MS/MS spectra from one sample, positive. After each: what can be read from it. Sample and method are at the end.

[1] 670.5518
[257.248, 1975] (C16H33O2+);
[177.113, 798];
[131.107, 971] (C7H15O2+);
[117.091, 793] (C6H13O2+);
[99.117, 422] (C7H15+);
[97.101, 718] (C7H13+);
[89.060, 9999];
[87.044, 1022] (C4H7O2+);
[85.101, 3542] (C6H13+)
Annotation: Tentatively CCCCCCCCCCCCCCOCC(C)OCC(C)OCC(C)OCCOCCOCCOCCOCCOCCO or a related isomer (C35H72O10, [M+NH4]+). Estimated probability 0.52. RT = 7.8 min

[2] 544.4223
[509.384, 5522] (C30H53O6+ (H2O + NH3 lost));
[339.290, 8944] (C21H39O3+);
[265.253, 557] (C18H33O+);
[245.139, 7680] (C12H21O5+);
[227.128, 9999] (C12H19O4+);
[189.112, 5683] (C9H17O4+);
[171.102, 1124] (C9H15O3+);
[153.091, 491] (C9H13O2+);
[149.132, 419] (C11H17+);
[139.111, 437] (C9H15O+);
[135.117, 1205] (C10H15+);
[135.080, 719];
[125.096, 6557];
[121.101, 1116];
[111.117, 492] (C8H15+);
[109.102, 982] (C8H13+);
[107.086, 1983] (C8H11+);
[97.101, 5234] (C7H13+);
[95.086, 1616] (C7H11+);
[95.049, 524] (C6H7O+);
[93.070, 999] (C7H9+);
[83.086, 2414] (C6H11+);
[81.070, 1352] (C6H9+);
[79.054, 830] (C6H7+)
Annotation: Best ion formula, uncertain: C30H58NO7+. RT = 7.8 min

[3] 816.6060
[283.263, 9999] (C18H35O2+);
[173.154, 1295] (C10H21O2+);
[117.091, 817] (C6H13O2+);
[115.112, 846] (C7H15O+);
[103.075, 1329] (C5H11O2+);
[89.060, 821] (C4H9O2+);
[87.044, 613] (C4H7O2+);
[85.101, 422] (C6H13+)
Annotation: Best ion formula, uncertain: C41H86NO14+. Estimated probability 0.59. RT = 7.8 min

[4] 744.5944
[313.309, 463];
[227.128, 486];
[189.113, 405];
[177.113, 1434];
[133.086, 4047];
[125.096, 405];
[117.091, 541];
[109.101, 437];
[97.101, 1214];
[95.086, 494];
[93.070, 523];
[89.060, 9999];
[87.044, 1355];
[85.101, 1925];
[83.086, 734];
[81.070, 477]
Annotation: By mass alone: 117.091 C6H13O2+, 97.101 C7H13+, 93.070 C7H9+, 89.060 C4H9O2+, 87.044 C4H7O2+, 85.101 C6H13+, 83.086 C6H11+. Often a marker: 89.060 (polyethylene glycol unit); isomers are possible. RT = 7.8 min

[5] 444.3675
[153.091, 3354] (C9H13O2+);
[135.117, 520] (C10H15+);
[121.101, 485];
[113.060, 1042] (C6H9O2+);
[111.081, 4841] (C7H11O+);
[109.101, 742] (C8H13+);
[107.086, 583] (C8H11+);
[95.085, 868] (C7H11+);
[95.049, 9999] (C6H7O+);
[93.070, 941] (C7H9+);
[81.070, 684] (C6H9+)
Annotation: Best ion formula, uncertain: C23H51NNaO5+. This ion alone may not settle the call. Estimated probability 0.71. RT = 7.8 min

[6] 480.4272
[463.400, 1395] (C26H55O6+ (NH3 lost));
[329.305, 2468];
[271.263, 4511];
[213.222, 1048] (C14H29O+);
[175.133, 603] (C9H19O3+);
[169.195, 473] (C12H25+);
[133.086, 765];
[127.148, 629] (C9H19+);
[117.091, 1083] (C6H13O2+);
[113.133, 875] (C8H17+);
[111.117, 1411] (C8H15+);
[103.076, 3462] (C5H11O2+);
[99.117, 1568] (C7H15+);
[97.101, 2314] (C7H13+);
[89.060, 4013];
[87.081, 3298] (C5H11O+);
[87.044, 558] (C4H7O2+);
[85.101, 9999] (C6H13+);
[83.086, 1317] (C6H11+);
[81.070, 521] (C6H9+)
Annotation: Likely formula C26H54O6 ([M+NH4]+, ion C26H58NO6+). Estimated probability 0.89. RT = 7.8 min.
Possible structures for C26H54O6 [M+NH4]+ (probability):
CCCCCCCCCCCCOCCOCC(C)OCC(C)OCC(C)OCC(C)O (in silico), p=10%
not listed, p=90%

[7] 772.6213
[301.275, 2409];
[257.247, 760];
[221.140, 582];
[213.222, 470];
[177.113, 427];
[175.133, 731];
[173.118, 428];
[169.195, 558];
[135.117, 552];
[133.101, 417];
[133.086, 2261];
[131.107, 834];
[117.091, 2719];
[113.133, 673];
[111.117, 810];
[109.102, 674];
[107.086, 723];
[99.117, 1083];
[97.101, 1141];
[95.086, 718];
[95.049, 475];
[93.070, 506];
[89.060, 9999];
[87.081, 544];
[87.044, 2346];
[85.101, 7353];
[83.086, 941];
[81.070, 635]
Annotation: By mass alone: 169.195 C12H25+, 135.117 C10H15+, 131.107 C7H15O2+, 113.133 C8H17+, 111.117 C8H15+, 109.102 C8H13+, 107.086 C8H11+, 99.117 C7H15+, 97.101 C7H13+, 95.086 C7H11+, 93.070 C7H9+, 89.060 C4H9O2+, 87.081 C5H11O+, 87.044 C4H7O2+, 85.101 C6H13+, 83.086 C6H11+, 81.070 C6H9+. Often a marker: 89.060 (polyethylene glycol unit); isomers are possible. RT = 7.9 min

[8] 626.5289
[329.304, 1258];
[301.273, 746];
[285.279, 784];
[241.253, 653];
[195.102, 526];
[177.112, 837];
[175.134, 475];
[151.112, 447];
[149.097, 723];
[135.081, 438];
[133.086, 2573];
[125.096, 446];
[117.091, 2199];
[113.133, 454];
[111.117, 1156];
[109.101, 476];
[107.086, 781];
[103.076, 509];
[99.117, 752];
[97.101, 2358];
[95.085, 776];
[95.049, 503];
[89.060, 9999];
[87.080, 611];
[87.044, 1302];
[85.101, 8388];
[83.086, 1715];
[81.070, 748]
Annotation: By mass alone: 149.097 C10H13O+, 117.091 C6H13O2+, 111.117 C8H15+, 107.086 C8H11+, 103.076 C5H11O2+, 99.117 C7H15+, 97.101 C7H13+, 95.085 C7H11+, 89.060 C4H9O2+, 87.044 C4H7O2+, 85.101 C6H13+, 83.086 C6H11+, 81.070 C6H9+. Often a marker: 89.060 (polyethylene glycol unit); isomers are possible. RT = 7.9 min

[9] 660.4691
[625.433, 2494] (C35H61O9+ (H2O + NH3 lost));
[483.369, 3474] (C28H51O6+ (C7H15NO4 lost));
[469.353, 827] (C27H49O6+ (C8H17NO4 lost));
[455.337, 2553] (C26H47O6+);
[387.202, 2863] (C19H31O8+);
[369.191, 2217];
[313.274, 1075] (C19H37O3+);
[245.139, 1112] (C12H21O5+);
[227.128, 9999] (C12H19O4+);
[213.113, 1560] (C11H17O4+);
[199.096, 4077] (C10H15O4+);
[189.112, 3244] (C9H17O4+);
[175.097, 839] (C8H15O4+);
[153.091, 1102] (C9H13O2+);
[143.071, 3359] (C7H11O3+);
[139.075, 1033] (C8H11O2+);
[125.096, 4355];
[125.060, 1084] (C7H9O2+);
[119.086, 964] (C9H11+);
[111.080, 1186] (C7H11O+);
[109.101, 1975] (C8H13+);
[107.085, 1034] (C8H11+);
[97.101, 3667] (C7H13+);
[97.065, 937] (C6H9O+);
[95.086, 2431] (C7H11+);
[93.070, 1105] (C7H9+);
[83.086, 2649] (C6H11+);
[81.070, 2037] (C6H9+)
Annotation: Best ion formula, uncertain: C35H66NO10+. RT = 7.9 min

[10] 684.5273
[283.263, 9999] (C18H35O2+);
[262.781, 541];
[227.128, 737] (C12H19O4+);
[189.112, 535] (C9H17O4+);
[183.101, 812] (C10H15O3+);
[167.106, 788] (C10H15O2+);
[153.091, 611] (C9H13O2+);
[151.112, 550] (C10H15O+);
[149.097, 723] (C10H13O+);
[147.117, 573] (C11H15+);
[141.091, 543] (C8H13O2+);
[133.086, 803];
[125.096, 892];
[111.081, 1076] (C7H11O+);
[109.102, 819] (C8H13+);
[109.065, 597] (C7H9O+);
[107.086, 1109] (C8H11+);
[103.075, 753] (C5H11O2+);
[101.060, 561] (C5H9O2+);
[99.044, 589] (C5H7O2+);
[97.102, 598] (C7H13+);
[95.086, 1878] (C7H11+);
[89.060, 2127] (C4H9O2+);
[87.044, 1648] (C4H7O2+);
[85.101, 656] (C6H13+);
[83.086, 977] (C6H11+);
[81.070, 1210] (C6H9+);
[76.989, 561]
Annotation: Likely formula C35H70O11 ([M+NH4]+, ion C35H74NO11+). This scan alone may not settle the call. Estimated probability 0.87. RT = 7.9 min.
Possible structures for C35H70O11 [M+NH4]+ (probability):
C=CCOCCOCCOCCOCCOCCOCCOCCOCCOCCOCCOCCCCCCCCCCCC, p=36%
CCCCCCCCCCCCOCCOCCOCCOCCOCCOCCOCCOCCOCCOC1CCCCO1, p=4%
CCCCCCCCCCCCOCCOCCOCCOCCOCCOCCOCCOCCOCCC(=O)OC(C)(C)C, p=3%
not listed, p=57%

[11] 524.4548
[507.427, 1693] (C28H59O7+ (NH3 lost));
[283.175, 884] (C12H27O7+);
[177.112, 1163];
[133.086, 3955];
[97.101, 547] (C7H13+);
[89.060, 9999];
[85.101, 1921] (C6H13+);
[83.086, 425] (C6H11+)
Annotation: Tentatively CCCCCCCCCCCCCCCCOCCOCCOCCOCCOCCOCCO or a related isomer (C28H58O7, [M+NH4]+). Estimated probability 0.57. RT = 7.9 min.
Possible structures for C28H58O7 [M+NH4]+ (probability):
CCCCCCCCCCCCCCCCOCCOCCOCCOCCOCCOCCO, p=57%
not listed, p=43%

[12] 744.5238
[691.480, 1277] (C40H67O9+ (2 H2O + NH3 lost));
[521.385, 1191] (C31H53O6+);
[483.369, 2656] (C28H51O6+);
[471.259, 1361] (C24H39O9+);
[453.246, 1440];
[435.238, 2456];
[283.155, 2634] (C15H23O5+);
[265.144, 3918] (C15H21O4+);
[227.128, 9999] (C12H19O4+);
[191.107, 2148] (C12H15O2+);
[189.112, 3391] (C9H17O4+);
[181.123, 2005] (C11H17O2+);
[173.096, 2335] (C12H13O+);
[171.102, 1155] (C9H15O3+);
[163.112, 4941] (C11H15O+);
[145.101, 1800] (C11H13+);
[135.117, 2866] (C10H15+);
[125.096, 5214];
[121.101, 2218];
[109.102, 3125] (C8H13+);
[107.086, 2639] (C8H11+);
[107.049, 2033] (C7H7O+);
[97.101, 3598] (C7H13+);
[95.086, 2717] (C7H11+);
[93.070, 1926] (C7H9+);
[83.086, 1632] (C6H11+);
[81.070, 3186] (C6H9+);
[79.054, 1809] (C6H7+)
Annotation: Best ion formula, uncertain: C40H74NO11+. RT = 7.9 min

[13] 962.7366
[447.349, 453] (C28H47O4+);
[233.175, 404] (C12H25O4+);
[231.196, 1037] (C13H27O3+);
[175.134, 948] (C9H19O3+);
[173.154, 9999] (C10H21O2+);
[117.091, 5214] (C6H13O2+);
[115.112, 6933] (C7H15O+);
[115.075, 765] (C6H11O2+);
[101.096, 1160] (C6H13O+)
Annotation: Best ion formula, uncertain: C49H104NO16+. Estimated probability 0.50. RT = 8.0 min.
Possible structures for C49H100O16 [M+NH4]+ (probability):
CCCCOCC(C)OCC(C)OCC(C)OCC(C)OCC(C)OCC(C)OCC(C)OCC(C)OCC(C)OCC(C)OCC(C)OCC(C)OCC(C)OCC(C)OCC(C)O (in silico), p=13%
not listed, p=87%

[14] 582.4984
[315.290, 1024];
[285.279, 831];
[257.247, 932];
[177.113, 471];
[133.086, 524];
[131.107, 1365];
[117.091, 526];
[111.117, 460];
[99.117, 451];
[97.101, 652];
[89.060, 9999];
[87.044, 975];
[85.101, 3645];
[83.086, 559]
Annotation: By mass alone: 131.107 C7H15O2+, 117.091 C6H13O2+, 97.101 C7H13+, 89.060 C4H9O2+, 87.044 C4H7O2+, 85.101 C6H13+, 83.086 C6H11+. Often a marker: 89.060 (polyethylene glycol unit); isomers are possible. RT = 8.0 min

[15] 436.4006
[419.374, 3281] (C24H51O5+ (NH3 lost));
[195.123, 3005] (C8H19O5+);
[177.113, 416];
[151.096, 558] (C6H15O4+);
[133.086, 4072];
[107.070, 498] (C4H11O3+);
[97.101, 529] (C7H13+);
[89.060, 9999];
[85.101, 2663] (C6H13+)
Annotation: Likely 2-[2-[2-(2-hexadecoxyethoxy)ethoxy]ethoxy]ethanol, CCCCCCCCCCCCCCCCOCCOCCOCCOCCO or a close isomer (C24H50O5, [M+NH4]+). Likely class: Organooxygen compounds. Estimated probability 0.72. RT = 8.0 min.
Possible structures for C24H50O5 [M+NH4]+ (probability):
2-[2-[2-(2-hexadecoxyethoxy)ethoxy]ethoxy]ethanol, CCCCCCCCCCCCCCCCOCCOCCOCCOCCO, p=72%
not listed, p=28%

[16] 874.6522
[311.295, 9999] (C20H39O2+);
[202.196, 767];
[175.149, 618] (C13H19+);
[173.154, 3457] (C10H21O2+);
[133.086, 974];
[125.096, 732];
[117.091, 1926] (C6H13O2+);
[115.112, 3044] (C7H15O+);
[109.101, 810] (C8H13+);
[95.086, 1141] (C7H11+);
[89.060, 2751] (C4H9O2+);
[87.044, 1931] (C4H7O2+);
[85.101, 763] (C6H13+);
[83.086, 629] (C6H11+);
[81.070, 766] (C6H9+)
Annotation: Best ion formula, uncertain: C44H92NO15+. Estimated probability 0.67. RT = 8.0 min.
Possible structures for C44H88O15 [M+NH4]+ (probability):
CCCCCCCCCCCCCCCCCC(=O)OCCOCCOCCOCCOCCOCCOCCOCCOCCOCCOCCOCCOCCO (in silico), p=20%
not listed, p=80%

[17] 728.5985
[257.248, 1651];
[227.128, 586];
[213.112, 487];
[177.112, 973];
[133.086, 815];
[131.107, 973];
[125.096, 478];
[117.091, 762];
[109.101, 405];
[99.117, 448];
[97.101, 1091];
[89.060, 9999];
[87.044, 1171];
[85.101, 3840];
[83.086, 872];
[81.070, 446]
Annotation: By mass alone: 117.091 C6H13O2+, 97.101 C7H13+, 89.060 C4H9O2+, 87.044 C4H7O2+, 85.101 C6H13+, 83.086 C6H11+. Often a marker: 89.060 (polyethylene glycol unit); isomers are possible. Tentative formulas, best first: C42H83NO6P+, score 0.22. RT = 8.0 min

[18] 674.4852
[639.447, 3786] (C36H63O9+ (H2O + NH3 lost));
[483.368, 3510] (C28H51O6+ (C8H17NO4 lost));
[469.353, 3554] (C27H49O6+);
[401.217, 4924] (C20H33O8+);
[383.207, 6923];
[313.274, 749] (C19H37O3+);
[245.138, 1189] (C12H21O5+);
[231.123, 966] (C11H19O5+);
[227.128, 9999] (C12H19O4+);
[213.112, 9877] (C11H17O4+);
[189.112, 5829] (C9H17O4+);
[175.097, 5610] (C8H15O4+);
[171.102, 948] (C9H15O3+);
[157.086, 2983] (C8H13O3+);
[153.091, 812] (C9H13O2+);
[139.075, 1199] (C8H11O2+);
[129.091, 734] (C7H13O2+);
[125.096, 6835];
[111.081, 3852] (C7H11O+);
[109.101, 1318] (C8H13+);
[107.086, 1304] (C8H11+);
[97.101, 5258] (C7H13+);
[95.086, 2003] (C7H11+);
[93.070, 896] (C7H9+);
[85.101, 765] (C6H13+);
[83.086, 7084] (C6H11+);
[81.070, 1317] (C6H9+);
[79.055, 806] (C6H7+)
Annotation: Best ion formula, uncertain: C36H68NO10+. RT = 8.0 min

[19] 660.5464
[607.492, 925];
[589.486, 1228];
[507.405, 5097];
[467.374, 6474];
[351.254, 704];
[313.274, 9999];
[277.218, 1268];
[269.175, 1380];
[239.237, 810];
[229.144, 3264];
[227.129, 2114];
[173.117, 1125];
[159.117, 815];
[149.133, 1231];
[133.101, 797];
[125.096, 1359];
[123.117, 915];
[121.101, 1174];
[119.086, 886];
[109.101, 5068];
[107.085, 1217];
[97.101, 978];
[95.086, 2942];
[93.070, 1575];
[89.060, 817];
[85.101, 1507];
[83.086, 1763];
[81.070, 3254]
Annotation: By mass alone: 159.117 C12H15+, 149.133 C11H17+, 123.117 C9H15+, 119.086 C9H11+, 109.101 C8H13+, 107.085 C8H11+, 97.101 C7H13+, 95.086 C7H11+, 93.070 C7H9+, 89.060 C4H9O2+, 85.101 C6H13+, 83.086 C6H11+, 81.070 C6H9+. RT = 8.0 min

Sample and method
Source given for the study: Homo sapiens
Instrument: Q Exactive
This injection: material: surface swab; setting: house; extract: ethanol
Data set: Homechem LCMS data
MassIVE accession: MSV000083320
